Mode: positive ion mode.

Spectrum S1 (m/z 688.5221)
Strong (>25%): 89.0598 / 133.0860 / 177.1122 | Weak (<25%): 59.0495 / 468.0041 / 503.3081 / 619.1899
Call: Ion C34H74NO12+, likely [M+NH4]+ of C34H70O12; structure open. Likely class: Organooxygen compounds. Estimated probability 0.87.
Ranked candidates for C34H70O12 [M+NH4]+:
CCCCCCCCCCCCOCCOCCOCCOCCOCCOCCOCCOCCOCCOCCOCCO 36%
CCCCCCCCCCC(C)OCCOCCOCCOCCOCCOCCOCCOCCOCCOCCOCCO (in silico) 4%
something else 60%
Annotated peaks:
m/z 59.0495 C3H7O+
m/z 89.0598 C4H9O2+
m/z 133.0860 C6H13O3+
m/z 177.1122 C8H17O4+
m/z 503.3081 C22H47O12+ (C12H27N lost)

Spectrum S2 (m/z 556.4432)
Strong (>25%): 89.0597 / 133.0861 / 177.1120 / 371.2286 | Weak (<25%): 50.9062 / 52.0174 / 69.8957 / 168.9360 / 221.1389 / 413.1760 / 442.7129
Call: Likely Octaethylene glycol monododecyl ether, CCCCCCCCCCCCOCCOCCOCCOCCOCCOCCOCCOCCO or a close isomer (C28H58O9, [M+NH4]+). Estimated probability 0.75.
Ranked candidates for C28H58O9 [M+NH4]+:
Octaethylene glycol monododecyl ether, CCCCCCCCCCCCOCCOCCOCCOCCOCCOCCOCCOCCO 75%
something else 25%
Annotated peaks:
m/z 89.0597 C4H9O2+
m/z 133.0861 C6H13O3+
m/z 177.1120 C8H17O4+
m/z 221.1389 C10H21O5+
m/z 371.2286 C16H35O9+ (C12H27N lost)

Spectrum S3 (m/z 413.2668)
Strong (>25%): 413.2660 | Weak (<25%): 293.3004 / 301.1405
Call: [M+Na]+ of C24H38O4; a weak lead is Dioctyl Phthalate, CCCCCCCCOC(=O)c1ccccc1C(=O)OCCCCCCCC or something close to it. This scan alone may not settle the call. Estimated probability 0.53.
Ranked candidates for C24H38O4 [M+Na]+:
Dioctyl Phthalate, CCCCCCCCOC(=O)c1ccccc1C(=O)OCCCCCCCC 53%
Diisooctyl phthalate, CC(C)CCCCCOC(=O)c1ccccc1C(=O)OCCCCCC(C)C 9%
CCCCCCC(C)OC(=O)c1ccccc1C(=O)OC(C)CCCCCC 3%
something else 35%
Annotated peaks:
m/z 301.1405 C16H22NaO4+ (C8H16 lost)
m/z 413.2660 C24H38NaO4+ precursor

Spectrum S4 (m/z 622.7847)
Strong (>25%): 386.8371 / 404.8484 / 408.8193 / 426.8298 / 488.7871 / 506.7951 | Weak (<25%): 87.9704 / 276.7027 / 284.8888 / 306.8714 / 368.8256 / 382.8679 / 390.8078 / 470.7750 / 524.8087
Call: Reads as inorganic or metal-containing ion. Estimated probability 0.80.

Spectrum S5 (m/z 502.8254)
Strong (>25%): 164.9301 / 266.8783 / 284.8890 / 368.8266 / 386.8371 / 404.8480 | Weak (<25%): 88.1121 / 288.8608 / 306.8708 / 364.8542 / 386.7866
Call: Reads as inorganic or metal-containing ion. Estimated probability 0.80.

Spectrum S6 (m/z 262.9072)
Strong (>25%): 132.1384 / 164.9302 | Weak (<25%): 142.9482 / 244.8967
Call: Reads as inorganic or metal-containing ion. Estimated probability 0.80.

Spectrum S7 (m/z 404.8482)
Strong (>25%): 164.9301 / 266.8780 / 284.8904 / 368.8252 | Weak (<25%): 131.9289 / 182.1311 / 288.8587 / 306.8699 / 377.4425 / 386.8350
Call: Reads as inorganic or metal-containing ion. Estimated probability 0.80.

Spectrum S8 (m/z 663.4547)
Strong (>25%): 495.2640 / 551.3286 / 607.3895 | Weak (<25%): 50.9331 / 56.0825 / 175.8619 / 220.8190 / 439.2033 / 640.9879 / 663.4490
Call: [M+H]+ of C42H63O4P, probably Tris(2,4-di-tert-butylphenyl)phosphate, CC(C)(C)c1ccc(OP(=O)(Oc2ccc(C(C)(C)C)cc2C(C)(C)C)Oc2ccc(C(C)(C)C)cc2C(C)(C)C)c(C(C)(C)C)c1. Likely class: Organic phosphoric acids and derivatives. Estimated probability 0.79.
Ranked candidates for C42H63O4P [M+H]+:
Tris(2,4-di-tert-butylphenyl)phosphate, CC(C)(C)c1ccc(OP(=O)(Oc2ccc(C(C)(C)C)cc2C(C)(C)C)Oc2ccc(C(C)(C)C)cc2C(C)(C)C)c(C(C)(C)C)c1 79%
tris(3,5-ditert-butylphenyl) phosphate, CC(C)(C)c1cc(OP(=O)(Oc2cc(C(C)(C)C)cc(C(C)(C)C)c2)Oc2cc(C(C)(C)C)cc(C(C)(C)C)c2)cc(C(C)(C)C)c1 4%
something else 17%
Annotated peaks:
m/z 439.2033 C26H32O4P+
m/z 495.2640 C30H40O4P+ (C12H24 lost)
m/z 551.3286 C34H48O4P+ (C8H16 lost)
m/z 607.3895 C38H56O4P+ (C4H8 lost)
m/z 663.4490 C42H64O4P+ precursor

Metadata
Organism or sample type: Homo sapiens
Acquired on: Thermo Q Exactive Orbitrap
Strain: LNCaP AI
Extract: butanol-methanol (1:1)
Material: LNCaP AI cells
Method: positive polarity, reversed-phase C18
Run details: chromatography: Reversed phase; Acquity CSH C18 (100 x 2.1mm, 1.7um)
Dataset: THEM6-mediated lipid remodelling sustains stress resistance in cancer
